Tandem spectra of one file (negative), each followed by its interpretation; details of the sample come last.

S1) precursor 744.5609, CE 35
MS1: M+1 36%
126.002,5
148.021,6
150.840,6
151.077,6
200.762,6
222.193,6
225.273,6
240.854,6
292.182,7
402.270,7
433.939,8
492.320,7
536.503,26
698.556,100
Ion formula C41H78NO10-; adduct and structure open. Likely class: Sphingolipids. This scan alone may not settle the call. Confidence 0.97. Retention time: 6.8 min.
Assigned peaks: m/z 126.002 CH4NO6-; m/z 151.077 C9H11O2-; m/z 492.320 C24H46NO9-; m/z 536.503 C34H66NO3-; m/z 698.556 C40H76NO8-

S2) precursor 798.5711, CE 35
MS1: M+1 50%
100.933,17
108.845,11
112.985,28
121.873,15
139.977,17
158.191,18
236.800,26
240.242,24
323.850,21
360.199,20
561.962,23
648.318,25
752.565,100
Ion formula C44H80NO11-; adduct and structure open. This scan alone may not settle the call. Some main peaks are unassigned, so the spectrum may be mixed. Retention time: 7.0 min.

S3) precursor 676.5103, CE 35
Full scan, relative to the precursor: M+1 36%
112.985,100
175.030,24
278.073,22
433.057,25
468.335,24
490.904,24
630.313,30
Ion formula probably C38H71NNaO7-. Another ion of the same compound would help confirm this. Retention time: 7.9 min.

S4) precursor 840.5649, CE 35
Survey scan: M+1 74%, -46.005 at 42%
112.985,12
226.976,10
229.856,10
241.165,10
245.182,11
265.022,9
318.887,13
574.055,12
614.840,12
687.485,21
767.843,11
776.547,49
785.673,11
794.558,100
Losses from the precursor: CH2O2 to 794.558, CH2O2 + H2O to 776.547. Retention time: 8.2 min.

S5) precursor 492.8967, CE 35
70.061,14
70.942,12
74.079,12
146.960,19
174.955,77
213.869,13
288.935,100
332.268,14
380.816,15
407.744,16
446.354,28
Reads as inorganic or metal-containing ion. Confidence 0.80. The spectrum may be mixed. Retention time: 8.4 min.

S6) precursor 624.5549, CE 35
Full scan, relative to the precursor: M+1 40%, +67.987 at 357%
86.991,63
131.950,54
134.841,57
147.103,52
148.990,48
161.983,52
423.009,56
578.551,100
Ion formula probably C38H74NO5-. Some main peaks are unassigned, so the spectrum may be mixed. Retention time: 9.0 min.

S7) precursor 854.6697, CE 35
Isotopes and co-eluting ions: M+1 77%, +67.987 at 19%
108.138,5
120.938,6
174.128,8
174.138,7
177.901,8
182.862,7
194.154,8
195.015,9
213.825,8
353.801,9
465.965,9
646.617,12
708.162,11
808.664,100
Ion formula probably C49H92NO10-. This scan alone may not settle the call. Confidence 0.85. Retention time: 9.1 min.
Assigned peaks: m/z 174.128 C12H16N-; m/z 194.154 C12H20NO-; m/z 195.015 C5H7O8-; m/z 646.617 C42H80NO3-; m/z 808.664 C48H90NO8-

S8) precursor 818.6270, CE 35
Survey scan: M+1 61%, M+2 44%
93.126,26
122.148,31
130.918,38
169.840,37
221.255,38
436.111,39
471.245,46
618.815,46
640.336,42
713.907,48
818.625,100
Ion formula C45H89NO9P-; adduct and structure open. This scan alone may not settle the call. Some main peaks are unassigned, so the spectrum may be mixed. Retention time: 9.2 min.

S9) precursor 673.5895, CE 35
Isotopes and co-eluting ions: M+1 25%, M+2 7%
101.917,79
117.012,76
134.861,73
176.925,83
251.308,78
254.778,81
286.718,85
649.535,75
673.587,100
Reads as inorganic or metal-containing ion. Confidence 0.65. Retention time: 10.2 min.

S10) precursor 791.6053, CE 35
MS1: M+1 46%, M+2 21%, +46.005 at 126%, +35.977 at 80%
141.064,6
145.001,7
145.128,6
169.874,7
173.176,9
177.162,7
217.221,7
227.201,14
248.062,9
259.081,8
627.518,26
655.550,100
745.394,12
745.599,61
Losses from the precursor: CH2O2 to 745.599. Retention time: 10.4 min.

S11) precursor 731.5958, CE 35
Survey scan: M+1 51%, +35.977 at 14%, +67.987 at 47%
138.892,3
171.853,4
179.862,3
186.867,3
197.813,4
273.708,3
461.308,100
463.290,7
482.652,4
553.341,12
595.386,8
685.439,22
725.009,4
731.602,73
Tentative formulas, best first: C49H79O4- (26% of fragment height). Retention time: 11.0 min.

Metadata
Sample origin: Homo sapiens
Instrument: Obitrap ID-X Tribrid
Decomposition stage: Skeletonised
Clinical group: deceased body donor
Time: 834 days post-mortem
Material: tibial bone
Method: HILIC, negative ESI, metabolomics
Study: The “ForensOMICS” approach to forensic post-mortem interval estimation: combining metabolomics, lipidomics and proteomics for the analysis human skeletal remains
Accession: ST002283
